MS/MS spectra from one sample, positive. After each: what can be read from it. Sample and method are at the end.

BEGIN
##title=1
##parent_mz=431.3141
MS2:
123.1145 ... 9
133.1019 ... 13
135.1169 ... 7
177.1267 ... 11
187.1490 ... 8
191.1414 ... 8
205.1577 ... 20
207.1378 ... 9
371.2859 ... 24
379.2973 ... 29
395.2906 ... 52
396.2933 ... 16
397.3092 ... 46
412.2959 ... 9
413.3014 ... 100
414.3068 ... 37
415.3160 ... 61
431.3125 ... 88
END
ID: Tentative composition C27H43O4+. It comes off at 5.3 min.

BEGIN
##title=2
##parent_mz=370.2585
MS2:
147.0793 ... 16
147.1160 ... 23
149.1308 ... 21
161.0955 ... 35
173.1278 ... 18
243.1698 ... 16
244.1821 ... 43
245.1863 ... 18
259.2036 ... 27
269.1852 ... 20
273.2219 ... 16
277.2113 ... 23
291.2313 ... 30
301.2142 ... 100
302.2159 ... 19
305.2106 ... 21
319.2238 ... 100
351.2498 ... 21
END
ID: The ion is C20H36NO5+. It comes off at 5.3 min.

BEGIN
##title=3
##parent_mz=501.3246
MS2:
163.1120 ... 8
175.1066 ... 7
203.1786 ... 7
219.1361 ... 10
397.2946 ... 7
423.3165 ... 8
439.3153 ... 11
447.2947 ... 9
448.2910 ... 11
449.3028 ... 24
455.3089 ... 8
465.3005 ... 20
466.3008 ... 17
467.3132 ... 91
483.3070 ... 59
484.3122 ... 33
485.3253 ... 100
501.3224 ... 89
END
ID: Tentative composition C30H45O6+. It comes off at 5.4 min.

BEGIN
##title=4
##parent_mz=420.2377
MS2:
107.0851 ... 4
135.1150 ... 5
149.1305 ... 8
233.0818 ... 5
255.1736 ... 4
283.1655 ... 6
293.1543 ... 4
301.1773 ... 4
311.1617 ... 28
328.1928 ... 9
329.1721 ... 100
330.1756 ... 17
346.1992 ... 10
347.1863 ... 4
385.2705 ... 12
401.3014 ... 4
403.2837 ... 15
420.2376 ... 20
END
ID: Precursor loses C3H9NO2 to 329.1721. Candidate ion formulas, none certain: C23H34NO6+ 0.35. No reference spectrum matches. It comes off at 5.4 min.

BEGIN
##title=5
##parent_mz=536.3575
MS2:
93.0684 ... 18 [C7H9+]
107.0835 ... 19 [C8H11+]
109.1005 ... 27 [C8H13+]
133.0996 ... 23
135.1159 ... 22 [C10H15+]
137.0589 ... 26 [C8H9O2+]
145.1001 ... 22 [C11H13+]
147.1182 ... 16 [C11H15+]
159.1112 ... 25
465.3152 ... 17 [C27H45O6+ loss of C3H5NO]
483.3095 ... 62 [C30H43O5+ loss of 2 H2O + NH3]
485.3243 ... 27
500.3249 ... 19
500.3323 ... 18 [C30H46NO5+ loss of 2 H2O]
501.3215 ... 100 [C30H45O6+ loss of H2O + NH3]
502.3275 ... 27
519.3495 ... 74
536.3545 ... 62 [precursor]
END
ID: Tentative composition C30H50NO7+. It comes off at 5.4 min.

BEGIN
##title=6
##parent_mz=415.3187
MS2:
109.1003 ... 6 [C8H13+]
133.0646 ... 8 [C9H9O+]
143.1068 ... 3 [C8H15O2+]
163.1138 ... 4
165.1286 ... 4 [C11H17O+]
169.1223 ... 3 [C10H17O2+]
175.1481 ... 4 [C13H19+]
187.1489 ... 4 [C14H19+]
191.1456 ... 7
273.2200 ... 4 [C19H29O+ loss of C8H14O2]
379.2593 ... 5
379.2973 ... 15 [C27H39O+ loss of 2 H2O]
380.2876 ... 4
381.2722 ... 4
397.3068 ... 40 [C27H41O2+ loss of H2O]
398.3121 ... 8
399.2862 ... 5 [C26H39O3+ loss of CH4]
415.3180 ... 100 [precursor]
END
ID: Tentative composition C27H43O3+. It comes off at 5.4 min.

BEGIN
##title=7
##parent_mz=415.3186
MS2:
109.1017 ... 4 [C8H13+]
119.0850 ... 5 [C9H11+]
121.1014 ... 5
133.0628 ... 8 [C9H9O+]
135.1163 ... 4 [C10H15+]
147.1144 ... 4
159.1149 ... 4 [C12H15+]
161.1320 ... 4
177.1253 ... 4 [C12H17O+]
207.1345 ... 5
379.2927 ... 9
379.3057 ... 8
397.3062 ... 37 [C27H41O2+ loss of H2O]
398.3157 ... 9
399.2480 ... 4
399.2573 ... 5
399.2782 ... 5
415.3173 ... 100 [precursor]
END
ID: Tentative composition C27H43O3+. It comes off at 5.5 min.

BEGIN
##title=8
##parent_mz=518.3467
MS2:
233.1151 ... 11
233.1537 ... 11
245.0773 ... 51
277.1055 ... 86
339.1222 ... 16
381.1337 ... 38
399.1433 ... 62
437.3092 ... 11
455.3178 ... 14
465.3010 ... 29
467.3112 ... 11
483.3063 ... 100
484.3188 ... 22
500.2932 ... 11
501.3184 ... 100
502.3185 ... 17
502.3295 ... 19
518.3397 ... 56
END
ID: Precursor loses NH3 to 501.3184, H2O + NH3 to 483.3063. Candidate ion formulas, none certain: C30H48NO6+ 0.60. If right, neutral C30H44O6, [M+NH4]+. Under C30H48NO6+: peaks explained: 502.3185 C29H44NO6+, 501.3184 C30H45O6+, 483.3063 C30H43O5+, 465.3010 C30H41O4+, 455.3178 C29H43O4+, 437.3092 C29H41O3+, 277.1055 C15H17O5+, 233.1537 C15H21O2+, 233.1151 C14H17O3+. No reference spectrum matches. It comes off at 5.5 min.

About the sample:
Organism or sample type: Euphorbia platyclada
MS platform: Maxis II q-TOF
Preparation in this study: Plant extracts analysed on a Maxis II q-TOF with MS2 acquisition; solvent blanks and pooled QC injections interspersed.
Project: Various plant parts
Keywords: Euphorbia, LC-MS
MassIVE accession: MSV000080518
